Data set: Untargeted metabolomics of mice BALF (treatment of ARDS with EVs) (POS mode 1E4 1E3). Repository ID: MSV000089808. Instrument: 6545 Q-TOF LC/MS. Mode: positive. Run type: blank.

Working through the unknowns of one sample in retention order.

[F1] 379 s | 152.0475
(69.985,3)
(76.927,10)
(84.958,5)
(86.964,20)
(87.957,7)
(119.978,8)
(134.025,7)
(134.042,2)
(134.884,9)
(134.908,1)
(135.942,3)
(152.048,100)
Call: Ion formula probably C6H11KNO+. Another ion of the same compound would help confirm this.

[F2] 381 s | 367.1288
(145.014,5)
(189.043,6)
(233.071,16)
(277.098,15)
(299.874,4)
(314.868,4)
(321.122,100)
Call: Formula candidates: C18H18F3N2O3+ 0.14. Precursor loses CH2O2 to 321.122.

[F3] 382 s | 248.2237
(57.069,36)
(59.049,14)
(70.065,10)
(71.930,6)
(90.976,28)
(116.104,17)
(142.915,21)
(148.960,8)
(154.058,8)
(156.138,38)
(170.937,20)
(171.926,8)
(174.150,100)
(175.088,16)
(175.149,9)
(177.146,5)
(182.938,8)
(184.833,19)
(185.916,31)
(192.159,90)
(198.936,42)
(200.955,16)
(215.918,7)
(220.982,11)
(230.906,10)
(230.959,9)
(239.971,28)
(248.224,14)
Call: Ion formula probably C13H30NO3+. Some main peaks are unassigned, so the spectrum may be mixed.

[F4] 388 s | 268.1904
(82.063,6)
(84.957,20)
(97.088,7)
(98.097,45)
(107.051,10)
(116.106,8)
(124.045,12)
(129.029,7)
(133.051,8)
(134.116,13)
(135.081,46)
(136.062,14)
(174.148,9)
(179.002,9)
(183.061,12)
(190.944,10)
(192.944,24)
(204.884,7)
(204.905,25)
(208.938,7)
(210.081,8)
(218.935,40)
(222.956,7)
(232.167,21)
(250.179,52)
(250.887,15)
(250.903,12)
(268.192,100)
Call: Ion formula probably C15H26NO3+. This scan alone may not settle the call.

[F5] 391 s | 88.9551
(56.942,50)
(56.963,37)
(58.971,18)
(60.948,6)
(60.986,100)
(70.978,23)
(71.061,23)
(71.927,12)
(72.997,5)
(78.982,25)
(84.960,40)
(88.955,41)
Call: Likely inorganic or metal-containing ion. Confidence 0.80.

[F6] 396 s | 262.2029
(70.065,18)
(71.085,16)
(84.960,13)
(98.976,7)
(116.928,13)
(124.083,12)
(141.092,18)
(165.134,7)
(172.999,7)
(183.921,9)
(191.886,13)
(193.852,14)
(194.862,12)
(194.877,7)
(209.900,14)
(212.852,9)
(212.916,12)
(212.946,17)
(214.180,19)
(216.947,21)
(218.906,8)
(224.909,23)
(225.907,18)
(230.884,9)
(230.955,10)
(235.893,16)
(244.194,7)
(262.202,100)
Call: Composition C13H28NO4+; not identified further. This scan alone may not settle the call.

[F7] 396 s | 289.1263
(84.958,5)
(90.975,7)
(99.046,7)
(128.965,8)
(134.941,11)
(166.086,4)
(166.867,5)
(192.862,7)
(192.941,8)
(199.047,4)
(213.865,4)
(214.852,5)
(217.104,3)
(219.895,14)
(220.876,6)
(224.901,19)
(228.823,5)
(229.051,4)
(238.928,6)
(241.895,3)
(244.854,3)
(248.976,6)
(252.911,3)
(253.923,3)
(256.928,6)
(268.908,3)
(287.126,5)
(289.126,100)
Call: Ion formula probably C11H22NaO7+. Another ion of the same compound would help confirm this.

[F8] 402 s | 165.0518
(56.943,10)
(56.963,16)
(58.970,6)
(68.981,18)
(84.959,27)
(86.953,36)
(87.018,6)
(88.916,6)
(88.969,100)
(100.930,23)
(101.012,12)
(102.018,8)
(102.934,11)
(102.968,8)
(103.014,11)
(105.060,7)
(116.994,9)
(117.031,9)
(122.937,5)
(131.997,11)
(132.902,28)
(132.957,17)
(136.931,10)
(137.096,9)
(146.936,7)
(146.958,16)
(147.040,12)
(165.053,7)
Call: Precursor loses H2O to 147.040.

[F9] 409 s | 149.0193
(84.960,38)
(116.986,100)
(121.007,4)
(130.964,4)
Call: Likely inorganic or metal-containing ion. This scan alone may not settle the call. Confidence 0.70.

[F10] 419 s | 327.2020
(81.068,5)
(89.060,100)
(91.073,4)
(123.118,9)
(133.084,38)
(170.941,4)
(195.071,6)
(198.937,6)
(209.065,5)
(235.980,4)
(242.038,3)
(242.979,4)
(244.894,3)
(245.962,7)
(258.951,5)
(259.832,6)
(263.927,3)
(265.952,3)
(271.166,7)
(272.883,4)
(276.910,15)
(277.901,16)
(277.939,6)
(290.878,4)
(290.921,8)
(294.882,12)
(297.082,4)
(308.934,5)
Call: [M+H]+ of C14H30O8; best candidate, uncertain: heptaethylene glycol, OCCOCCOCCOCCOCCOCCOCCO. Confidence 0.61.
Possible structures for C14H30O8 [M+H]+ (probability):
- heptaethylene glycol, OCCOCCOCCOCCOCCOCCOCCO, p=61%
- something else, p=39%

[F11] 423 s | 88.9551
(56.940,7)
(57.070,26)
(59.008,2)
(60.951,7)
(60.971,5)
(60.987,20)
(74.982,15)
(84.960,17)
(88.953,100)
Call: Likely inorganic or metal-containing ion. Confidence 0.80.

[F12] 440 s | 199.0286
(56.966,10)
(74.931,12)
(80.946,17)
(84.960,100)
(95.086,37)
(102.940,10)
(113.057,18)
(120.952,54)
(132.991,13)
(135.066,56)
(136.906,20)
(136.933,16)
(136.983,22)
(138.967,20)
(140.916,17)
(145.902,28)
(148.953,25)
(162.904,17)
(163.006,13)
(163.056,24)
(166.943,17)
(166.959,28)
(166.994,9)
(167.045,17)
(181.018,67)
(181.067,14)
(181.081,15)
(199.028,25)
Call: Precursor loses H2O to 181.018, 2 H2O to 163.006.

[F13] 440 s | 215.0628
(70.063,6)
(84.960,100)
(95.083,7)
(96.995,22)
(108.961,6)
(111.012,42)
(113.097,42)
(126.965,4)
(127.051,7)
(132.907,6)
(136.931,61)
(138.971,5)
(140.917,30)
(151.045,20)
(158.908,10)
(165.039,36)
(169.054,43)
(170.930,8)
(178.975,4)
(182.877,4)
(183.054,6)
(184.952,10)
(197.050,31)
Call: Precursor loses H2O to 197.050.

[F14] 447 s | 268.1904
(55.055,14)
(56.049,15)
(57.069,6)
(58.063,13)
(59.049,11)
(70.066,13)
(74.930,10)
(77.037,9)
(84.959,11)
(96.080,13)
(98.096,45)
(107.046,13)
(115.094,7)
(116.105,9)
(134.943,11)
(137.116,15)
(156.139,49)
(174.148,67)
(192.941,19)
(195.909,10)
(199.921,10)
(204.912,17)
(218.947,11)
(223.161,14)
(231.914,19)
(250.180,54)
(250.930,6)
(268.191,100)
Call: C15H26NO3+; most likely C15H25NO3 as [M+H]+. No structure assigned. Confidence 0.73.

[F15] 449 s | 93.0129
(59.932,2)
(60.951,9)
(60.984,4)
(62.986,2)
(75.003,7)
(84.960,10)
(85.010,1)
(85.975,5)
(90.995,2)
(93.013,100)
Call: Likely inorganic or metal-containing ion. This scan alone may not settle the call. Confidence 0.69.

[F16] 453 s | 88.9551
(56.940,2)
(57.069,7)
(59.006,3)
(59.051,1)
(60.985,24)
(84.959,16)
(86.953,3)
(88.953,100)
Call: Likely inorganic or metal-containing ion. Confidence 0.80.

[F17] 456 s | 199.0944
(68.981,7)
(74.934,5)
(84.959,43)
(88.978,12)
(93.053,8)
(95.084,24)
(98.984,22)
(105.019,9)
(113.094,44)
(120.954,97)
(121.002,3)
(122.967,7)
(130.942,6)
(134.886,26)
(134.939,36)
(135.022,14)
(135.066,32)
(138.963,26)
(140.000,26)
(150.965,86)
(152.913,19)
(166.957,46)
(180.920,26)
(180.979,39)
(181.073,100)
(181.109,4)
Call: Precursor loses C3H2O3 to 113.094.

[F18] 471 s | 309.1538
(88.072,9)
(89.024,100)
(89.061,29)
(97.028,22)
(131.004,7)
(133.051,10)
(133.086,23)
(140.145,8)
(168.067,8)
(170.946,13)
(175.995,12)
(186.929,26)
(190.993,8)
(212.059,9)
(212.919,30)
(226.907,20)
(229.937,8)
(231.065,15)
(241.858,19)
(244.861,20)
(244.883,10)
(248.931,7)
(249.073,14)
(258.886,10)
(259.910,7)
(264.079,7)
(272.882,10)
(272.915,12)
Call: Ion formula probably C13H25O8+. This scan alone may not settle the call.

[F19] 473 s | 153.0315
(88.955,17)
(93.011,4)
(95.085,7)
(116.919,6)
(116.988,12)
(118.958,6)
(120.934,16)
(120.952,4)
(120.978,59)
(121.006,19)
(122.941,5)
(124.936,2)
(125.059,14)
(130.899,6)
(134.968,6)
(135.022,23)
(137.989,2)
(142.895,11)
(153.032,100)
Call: Likely inorganic or metal-containing ion. Confidence 0.80.
